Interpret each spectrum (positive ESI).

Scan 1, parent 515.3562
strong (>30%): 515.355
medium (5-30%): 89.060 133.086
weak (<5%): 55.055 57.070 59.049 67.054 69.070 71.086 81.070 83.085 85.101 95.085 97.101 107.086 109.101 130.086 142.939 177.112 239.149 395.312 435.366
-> Likely formula C26H52O8 ([M+Na]+, ion C26H52NaO8+). This ion alone may not settle the call. Confidence 0.81. Observed at 7.7 min.
Fragment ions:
m/z 55.055 C4H7+
m/z 57.070 C4H9+
m/z 59.049 C3H7O+
m/z 67.054 C5H7+
m/z 69.070 C5H9+
m/z 71.086 C5H11+
m/z 81.070 C6H9+
m/z 83.085 C6H11+
m/z 85.101 C6H13+
m/z 89.060 C4H9O2+
m/z 95.085 C7H11+
m/z 97.101 C7H13+
m/z 107.086 C8H11+
m/z 109.101 C8H13+
m/z 133.086 C6H13O3+
m/z 177.112 C8H17O4+
m/z 239.149 C10H23O6+
m/z 395.312 C22H44NaO4+
m/z 435.366 C24H51O6+ (C2HNaO2 lost)
m/z 515.355 C26H52NaO8+ (precursor)

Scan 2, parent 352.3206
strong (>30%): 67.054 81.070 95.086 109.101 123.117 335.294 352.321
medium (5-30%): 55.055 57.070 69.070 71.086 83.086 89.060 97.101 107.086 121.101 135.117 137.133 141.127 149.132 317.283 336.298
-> Tentatively the lipid FA 22:3 (C22H38O2, [M+NH4]+). Confidence 0.50. Observed at 7.7 min.
Fragment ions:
m/z 55.055 C4H7+
m/z 57.070 C4H9+
m/z 67.054 C5H7+
m/z 69.070 C5H9+
m/z 71.086 C5H11+
m/z 81.070 C6H9+
m/z 83.086 C6H11+
m/z 95.086 C7H11+
m/z 97.101 C7H13+
m/z 107.086 C8H11+
m/z 109.101 C8H13+
m/z 121.101 C9H13+
m/z 123.117 C9H15+
m/z 135.117 C10H15+
m/z 137.133 C10H17+
m/z 141.127 C9H17O+
m/z 149.132 C11H17+
m/z 317.283 C22H37O+ (H2O + NH3 lost)
m/z 335.294 C22H39O2+ (NH3 lost)
m/z 352.321 C22H42NO2+ (precursor)

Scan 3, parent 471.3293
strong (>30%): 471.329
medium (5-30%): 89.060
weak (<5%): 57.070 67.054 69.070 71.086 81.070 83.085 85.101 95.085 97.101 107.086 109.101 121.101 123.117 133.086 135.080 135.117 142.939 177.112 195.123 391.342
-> Low-mass fragments fit 135.117 C10H15+, 135.080 C9H11O+, 133.086 C6H13O3+, 123.117 C9H15+, 121.101 C9H13+, 109.101 C8H13+, 107.086 C8H11+, 97.101 C7H13+, 95.085 C7H11+, 89.060 C4H9O2+, 85.101 C6H13+, 83.085 C6H11+, 81.070 C6H9+, 71.086 C5H11+, 69.070 C5H9+, 67.054 C5H7+, 57.070 C4H9+. Possible markers: 133.086 (polyethylene glycol unit), 89.060 (polyethylene glycol unit). Formula candidates: C24H48NaO7+ (97% of fragment height). Observed at 7.7 min.

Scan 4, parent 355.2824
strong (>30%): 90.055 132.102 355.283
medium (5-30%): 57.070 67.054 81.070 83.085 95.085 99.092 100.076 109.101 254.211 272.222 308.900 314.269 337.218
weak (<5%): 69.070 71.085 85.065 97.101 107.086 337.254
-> Tentative composition C19H40NaO4+. A better scan would help confirm this. Observed at 7.7 min.

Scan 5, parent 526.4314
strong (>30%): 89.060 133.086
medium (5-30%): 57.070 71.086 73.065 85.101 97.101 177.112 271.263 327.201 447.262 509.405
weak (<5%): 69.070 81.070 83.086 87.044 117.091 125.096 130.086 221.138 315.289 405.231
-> [M+NH4]+ of C27H56O8; a weak lead is CCCCCCCCCCCCCOCCOCCOCCOCCOCCOCCOCCO or something close to it. Class: Organooxygen compounds. Confidence 0.67. Observed at 7.7 min.
Fragment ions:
m/z 57.070 C4H9+
m/z 71.086 C5H11+
m/z 73.065 C4H9O+
m/z 83.086 C6H11+
m/z 85.101 C6H13+
m/z 87.044 C4H7O2+
m/z 97.101 C7H13+
m/z 271.263 C17H35O2+
m/z 327.201 C14H31O8+
m/z 509.405 C27H57O8+ (NH3 lost)
Possible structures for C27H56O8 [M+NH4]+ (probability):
67% CCCCCCCCCCCCCOCCOCCOCCOCCOCCOCCOCCO
4% CC(C)CCCCCCCCCCOCCOCCOCCOCCOCCOCCOCCO
29% something else

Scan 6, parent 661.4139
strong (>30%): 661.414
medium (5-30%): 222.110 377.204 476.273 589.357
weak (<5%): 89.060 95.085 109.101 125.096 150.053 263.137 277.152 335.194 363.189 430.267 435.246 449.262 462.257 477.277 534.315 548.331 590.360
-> Likely formula C33H58N4O8 ([M+Na]+, ion C33H58N4NaO8+). Class: Peptidomimetics. A better scan would help confirm this. Confidence 0.80. Observed at 7.7 min.
Fragment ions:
m/z 95.085 C7H11+
m/z 109.101 C8H13+
m/z 125.096 C8H13O+
m/z 150.053 C6H9NNaO2+
m/z 222.110 C10H17NNaO3+
m/z 263.137 C12H20N2NaO3+
m/z 277.152 C13H22N2NaO3+
m/z 335.194 C16H28N2NaO4+
m/z 363.189 C17H28N2NaO5+
m/z 430.267 C22H37N3NaO4+
m/z 462.257 C22H37N3NaO6+
m/z 476.273 C23H39N3NaO6+
m/z 534.315 C26H45N3NaO7+
m/z 589.357 C29H50N4NaO7+ (C4H8O lost)
m/z 661.414 C33H58N4NaO8+ (precursor)
Possible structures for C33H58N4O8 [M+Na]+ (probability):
12% Sporidesmolide-I, CC(C)CC1N=C(O)C(C(C)C)N=C(O)C(C(C)C)OC(=O)C(CC(C)C)N(C)C(=O)C(C(C)C)N=C(O)C(C(C)C)OC1=O
10% CC(C)CC1NC(=O)C(C(C)C)NC(=O)CC(C)COC(=O)C(CC(C)C)N(C)C(=O)C(C(C)C)NC(=O)C(C(C)C)OC1=O
78% something else

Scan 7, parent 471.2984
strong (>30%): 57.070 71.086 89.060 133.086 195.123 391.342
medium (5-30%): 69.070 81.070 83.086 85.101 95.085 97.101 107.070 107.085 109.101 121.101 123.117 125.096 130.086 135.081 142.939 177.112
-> Likely formula C22H46O8S ([M+H]+, ion C22H47O8S+). Confidence 0.79. Observed at 7.7 min.
Fragment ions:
m/z 57.070 C4H9+
m/z 69.070 C5H9+
m/z 71.086 C5H11+
m/z 81.070 C6H9+
m/z 83.086 C6H11+
m/z 85.101 C6H13+
m/z 89.060 C4H9O2+
m/z 95.085 C7H11+
m/z 97.101 C7H13+
m/z 107.070 C4H11O3+
m/z 107.085 C8H11+
m/z 109.101 C8H13+
m/z 121.101 C9H13+
m/z 123.117 C9H15+
m/z 125.096 C8H13O+
m/z 133.086 C6H13O3+
m/z 135.081 C9H11O+
m/z 177.112 C8H17O4+
m/z 195.123 C8H19O5+
m/z 391.342 C22H47O5+ (SO3 lost)
Possible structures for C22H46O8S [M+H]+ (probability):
49% CCCCCCCCCCCCCCOCCOCCOCCOCCOS(=O)(=O)O
51% something else

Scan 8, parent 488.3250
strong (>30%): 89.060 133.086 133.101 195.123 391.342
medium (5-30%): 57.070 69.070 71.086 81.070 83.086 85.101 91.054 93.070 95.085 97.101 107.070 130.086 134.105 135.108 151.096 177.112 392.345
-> [M+NH4]+ of C22H46O8S; a weak lead is CCCCCCCCCCCCCCOCCOCCOCCOCCOS(=O)(=O)O or something close to it. Confidence 0.57. Observed at 7.6 min.
Fragment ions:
m/z 57.070 C4H9+
m/z 69.070 C5H9+
m/z 71.086 C5H11+
m/z 81.070 C6H9+
m/z 83.086 C6H11+
m/z 85.101 C6H13+
m/z 89.060 C4H9O2+
m/z 91.054 C7H7+
m/z 93.070 C7H9+
m/z 95.085 C7H11+
m/z 97.101 C7H13+
m/z 107.070 C4H11O3+
m/z 133.086 C6H13O3+
m/z 133.101 C10H13+
m/z 151.096 C6H15O4+
m/z 177.112 C8H17O4+
m/z 195.123 C8H19O5+
m/z 391.342 C22H47O5+ (H3NO3S lost)
Possible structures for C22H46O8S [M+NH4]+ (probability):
57% CCCCCCCCCCCCCCOCCOCCOCCOCCOS(=O)(=O)O
43% something else

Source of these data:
Source given for the study: built environment
Mass spectrometer: Q Exactive
Sample metadata: setting: teaching building; method: C18 positive ESI Q Exactive Plus; surface location: building_door_handle; extract: 50% ethanol; material: metal surface swab
Data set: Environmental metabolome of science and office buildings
